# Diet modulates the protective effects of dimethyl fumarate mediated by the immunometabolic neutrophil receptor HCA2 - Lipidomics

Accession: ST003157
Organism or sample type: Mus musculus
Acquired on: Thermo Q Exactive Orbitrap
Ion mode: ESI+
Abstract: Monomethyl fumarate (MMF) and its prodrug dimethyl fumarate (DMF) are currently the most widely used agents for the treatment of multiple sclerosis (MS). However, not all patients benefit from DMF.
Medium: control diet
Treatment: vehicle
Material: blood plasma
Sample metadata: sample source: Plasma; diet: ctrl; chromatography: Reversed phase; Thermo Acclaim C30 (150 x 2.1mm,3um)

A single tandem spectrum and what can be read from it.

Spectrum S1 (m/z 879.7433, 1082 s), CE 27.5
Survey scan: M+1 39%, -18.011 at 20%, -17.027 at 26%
91.9523 100
259.2067 51 C18H27O+
95.0859 47 C7H11+
109.1014 41 C8H13+
81.0703 37 C6H9+
121.1021 36 C9H13+
879.7374 34 precursor
184.0744 30 C9H12O4+•
133.1012 24 C10H13+
766.9821 22
69.0704 21 C5H9+
147.1172 21 C11H15+
105.0705 20 C8H9+
67.0545 19 C5H7+
245.1543 18 C16H21O2+
149.8805 18
Assignment: Best ion formula, uncertain: C57H99O6+.
